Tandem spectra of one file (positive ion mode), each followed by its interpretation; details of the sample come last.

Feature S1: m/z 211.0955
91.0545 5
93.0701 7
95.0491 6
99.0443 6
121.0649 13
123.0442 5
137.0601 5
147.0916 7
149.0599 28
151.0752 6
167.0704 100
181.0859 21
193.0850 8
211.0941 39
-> Neutral losses: CH2O to 181.0859. Fragments with one fitting formula: 147.0916 C9H11N2+, 121.0649 C8H9O+, 93.0701 C7H9+. RT = 0.7 min

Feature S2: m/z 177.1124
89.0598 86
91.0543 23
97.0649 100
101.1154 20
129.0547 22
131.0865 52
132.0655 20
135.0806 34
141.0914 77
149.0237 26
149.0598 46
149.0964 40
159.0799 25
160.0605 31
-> Possibly a dimer of the ion at 89.0598. Neutral losses: 2 H2O to 141.0914. Fragments with one fitting formula: 132.0655 C5H10NO3+, 89.0598 C4H9O2+. Possible markers: 89.0598 (polyethylene glycol unit). RT = 0.6 min

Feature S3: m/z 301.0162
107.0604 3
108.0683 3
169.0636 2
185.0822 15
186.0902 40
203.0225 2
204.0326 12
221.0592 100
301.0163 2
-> Tentative formulas, best first: C10H10ClN4O3S+, score 0.36. Neutral losses: SO3 to 221.0592. RT = 0.7 min

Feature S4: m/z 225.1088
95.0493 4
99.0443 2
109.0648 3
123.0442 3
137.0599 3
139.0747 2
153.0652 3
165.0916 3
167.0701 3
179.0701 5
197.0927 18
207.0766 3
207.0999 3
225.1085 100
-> Fragments with one fitting formula: 99.0443 C5H7O2+. RT = 0.7 min

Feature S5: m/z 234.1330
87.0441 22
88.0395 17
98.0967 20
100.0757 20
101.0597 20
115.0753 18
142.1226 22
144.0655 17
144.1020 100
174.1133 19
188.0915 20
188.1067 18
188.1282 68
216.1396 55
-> Tentative composition C10H20NO5+. RT = 0.6 min

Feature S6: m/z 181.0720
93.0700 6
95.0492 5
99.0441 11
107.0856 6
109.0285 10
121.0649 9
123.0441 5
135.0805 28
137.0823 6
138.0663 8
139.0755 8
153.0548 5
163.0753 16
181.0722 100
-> C7H9N4O2+; most likely C7H8N4O2 as [M+H]+. No structure assigned. RT = 0.6 min

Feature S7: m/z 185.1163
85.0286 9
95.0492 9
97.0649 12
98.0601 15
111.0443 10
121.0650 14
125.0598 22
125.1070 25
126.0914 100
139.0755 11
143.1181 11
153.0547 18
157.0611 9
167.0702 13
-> Neutral losses: C2H6O to 139.0755. Fragments with one fitting formula: 126.0914 C7H12NO+, 125.1070 C7H13N2+, 125.0598 C7H9O2+. RT = 0.7 min

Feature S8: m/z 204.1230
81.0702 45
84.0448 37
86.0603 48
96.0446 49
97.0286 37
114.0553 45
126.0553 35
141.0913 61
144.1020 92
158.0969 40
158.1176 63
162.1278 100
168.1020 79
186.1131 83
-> Tentative composition C9H18NO4+. RT = 0.6 min

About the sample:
Species named by the depositors: Homo sapiens
Instrument: Q Exactive
Study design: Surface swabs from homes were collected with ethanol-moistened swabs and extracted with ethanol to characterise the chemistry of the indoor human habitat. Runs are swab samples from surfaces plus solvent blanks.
Setting: house
Material: surface swab
Extract: ethanol
Title: Homechem LCMS data
MassIVE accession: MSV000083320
